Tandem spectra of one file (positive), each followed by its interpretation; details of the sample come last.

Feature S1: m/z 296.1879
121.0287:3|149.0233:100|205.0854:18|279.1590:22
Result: Likely Dibutyl phthalate, CCCCOC(=O)c1ccccc1C(=O)OCCCC or a close isomer (C16H22O4, [M+NH4]+). (p = 0.90). It comes off at 10.9 min.
Peak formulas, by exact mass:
  m/z 279.1590 C16H23O4+ (loss of NH3)
  m/z 149.0233 C8H5O3+ (loss of C8H21NO)
Possible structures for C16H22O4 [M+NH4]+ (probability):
  Dibutyl phthalate, CCCCOC(=O)c1ccccc1C(=O)OCCCC (0.45)
  Diisobutyl phthalate, CC(C)COC(=O)c1ccccc1C(=O)OCC(C)C (0.03)
  something else (0.52)

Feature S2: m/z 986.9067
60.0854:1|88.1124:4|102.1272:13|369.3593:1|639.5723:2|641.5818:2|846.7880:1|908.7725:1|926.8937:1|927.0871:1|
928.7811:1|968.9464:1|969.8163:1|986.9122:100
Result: Best ion formula, uncertain: C63H120NO6+. (p = 0.82). It comes off at 10.7 min.
Peak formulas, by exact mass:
  m/z 986.9122 precursor
  m/z 926.8937 C61H116NO4+ (loss of C2H4O2)
  m/z 846.7880 C54H104NO5+ (loss of C9H16O)
  m/z 641.5818 C43H77O3+

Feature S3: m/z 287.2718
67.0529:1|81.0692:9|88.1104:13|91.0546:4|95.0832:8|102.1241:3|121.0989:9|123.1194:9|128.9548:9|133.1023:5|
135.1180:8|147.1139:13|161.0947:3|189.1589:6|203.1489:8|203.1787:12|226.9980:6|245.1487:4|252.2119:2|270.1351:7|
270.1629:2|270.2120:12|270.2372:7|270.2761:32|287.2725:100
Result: Low-mass fragments fit 91.0546 C7H7+, 81.0692 C6H9+. It comes off at 10.6 min.

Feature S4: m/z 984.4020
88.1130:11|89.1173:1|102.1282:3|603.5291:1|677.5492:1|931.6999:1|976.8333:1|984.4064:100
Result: Low-mass fragments fit 102.1282 C6H16N+, 88.1130 C5H14N+. It comes off at 10.5 min.

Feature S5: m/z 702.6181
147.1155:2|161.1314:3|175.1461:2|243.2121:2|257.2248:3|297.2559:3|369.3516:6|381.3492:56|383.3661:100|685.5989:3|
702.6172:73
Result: [M+NH4]+ of C48H76O2; a weak lead is SE 28:1/20:5, CCC=CCC=CCC=CCC=CCC=CCCCC(=O)OC1CCC2(C)C(=CCC3C2CCC2(C)C(C(C)CCC(C)C(C)C)CCC32)C1 or something close to it. Likely class: Steroids and steroid derivatives. (p = 0.56). It comes off at 10.6 min.
Peak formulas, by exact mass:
  m/z 702.6172 precursor
  m/z 383.3661 C28H47+
  m/z 381.3492 C28H45+
  m/z 369.3516 C27H45+
Possible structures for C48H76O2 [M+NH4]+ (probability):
  SE 28:1/20:5, CCC=CCC=CCC=CCC=CCC=CCCCC(=O)OC1CCC2(C)C(=CCC3C2CCC2(C)C(C(C)CCC(C)C(C)C)CCC32)C1 (0.56)
  something else (0.44)

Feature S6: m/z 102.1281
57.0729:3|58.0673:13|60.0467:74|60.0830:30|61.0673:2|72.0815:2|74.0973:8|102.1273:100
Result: Best ion formula, uncertain: C6H16N+. Possibly formed in the source. Some main peaks are unassigned, so the spectrum may be mixed. It comes off at 10.9 min.

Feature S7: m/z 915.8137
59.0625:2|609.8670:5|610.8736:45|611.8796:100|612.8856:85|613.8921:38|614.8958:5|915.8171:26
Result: Composition C57H107N2O6+; not identified further. This ion alone may not settle the call. Some main peaks are unassigned, so the spectrum may be mixed. It comes off at 10.5 min.

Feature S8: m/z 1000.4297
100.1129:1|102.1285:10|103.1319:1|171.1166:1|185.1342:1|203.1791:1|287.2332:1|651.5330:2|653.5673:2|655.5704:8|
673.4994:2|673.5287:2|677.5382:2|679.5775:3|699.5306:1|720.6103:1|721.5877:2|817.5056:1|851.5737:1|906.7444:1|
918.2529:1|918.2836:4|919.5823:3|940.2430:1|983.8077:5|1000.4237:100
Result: Low-mass fragments fit 171.1166 C13H15+, 102.1285 C6H16N+, 100.1129 C6H14N+. It comes off at 10.5 min.

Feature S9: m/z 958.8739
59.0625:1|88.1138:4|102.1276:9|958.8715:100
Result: Best ion formula, uncertain: C61H116NO6+. A better scan would help confirm this. (p = 0.69). It comes off at 10.5 min.

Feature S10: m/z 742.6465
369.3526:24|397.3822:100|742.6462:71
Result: Likely SE 29:1/22:6, CCC=CCC=CCC=CCC=CCC=CCC=CCCC(=O)OC1CCC2(C)C(=CCC3C2CCC2(C)C(C(C)CCC(CC)C(C)C)CCC32)C1 or a close isomer (C51H80O2, [M+NH4]+). Likely class: Steroids and steroid derivatives. (p = 0.71). It comes off at 10.8 min.
Peak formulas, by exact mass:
  m/z 742.6462 precursor
  m/z 397.3822 C29H49+
  m/z 369.3526 C27H45+
Possible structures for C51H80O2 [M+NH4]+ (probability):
  SE 29:1/22:6, CCC=CCC=CCC=CCC=CCC=CCC=CCCC(=O)OC1CCC2(C)C(=CCC3C2CCC2(C)C(C(C)CCC(CC)C(C)C)CCC32)C1 (0.71)
  something else (0.29)

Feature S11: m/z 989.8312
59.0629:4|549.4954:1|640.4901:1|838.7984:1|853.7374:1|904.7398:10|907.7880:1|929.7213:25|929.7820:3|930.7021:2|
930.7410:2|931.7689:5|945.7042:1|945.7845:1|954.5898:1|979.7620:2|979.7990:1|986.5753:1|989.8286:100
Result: Best ion formula, uncertain: C63H109N2O6+. This ion alone may not settle the call. It comes off at 10.4 min.

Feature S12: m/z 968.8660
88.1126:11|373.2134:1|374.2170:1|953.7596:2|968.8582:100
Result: Best ion formula, uncertain: C62H114NO6+. A better scan would help confirm this. (p = 0.72). It comes off at 10.4 min.
Peak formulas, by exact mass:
  m/z 968.8582 precursor
  m/z 373.2134 C26H29O2+

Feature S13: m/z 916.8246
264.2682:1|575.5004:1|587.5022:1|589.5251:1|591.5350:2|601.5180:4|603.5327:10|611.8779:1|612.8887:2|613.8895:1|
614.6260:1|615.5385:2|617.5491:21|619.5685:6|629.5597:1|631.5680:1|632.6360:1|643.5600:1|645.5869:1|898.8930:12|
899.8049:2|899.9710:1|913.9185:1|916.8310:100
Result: Best ion formula, uncertain: C58H108NO6+. It comes off at 10.9 min.

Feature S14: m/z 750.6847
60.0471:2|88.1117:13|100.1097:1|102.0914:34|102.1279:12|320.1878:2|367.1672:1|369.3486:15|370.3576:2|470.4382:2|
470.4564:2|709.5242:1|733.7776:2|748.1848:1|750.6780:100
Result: Low-mass fragments fit 102.1279 C6H16N+, 88.1117 C5H14N+. It comes off at 10.8 min.

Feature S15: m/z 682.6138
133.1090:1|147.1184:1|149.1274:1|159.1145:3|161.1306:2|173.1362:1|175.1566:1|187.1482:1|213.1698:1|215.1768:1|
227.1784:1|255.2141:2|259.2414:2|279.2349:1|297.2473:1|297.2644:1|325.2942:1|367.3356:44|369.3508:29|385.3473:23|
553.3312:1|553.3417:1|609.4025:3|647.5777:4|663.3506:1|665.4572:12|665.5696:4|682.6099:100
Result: Probably CE 18:2;O, C45H76O3, as [M+NH4]+. (p = 0.89). It comes off at 10.0 min.
Peak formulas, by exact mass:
  m/z 682.6099 precursor
  m/z 647.5777 C45H75O2+ (loss of H2O + NH3)
  m/z 385.3473 C27H45O+
  m/z 369.3508 C27H45+
  m/z 367.3356 C27H43+

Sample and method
Species: Mus musculus
Treatment: high-fat diet, diet reversed to control
Time: 24 weeks of age
Material: plasma
Strain: C57BL/6
Data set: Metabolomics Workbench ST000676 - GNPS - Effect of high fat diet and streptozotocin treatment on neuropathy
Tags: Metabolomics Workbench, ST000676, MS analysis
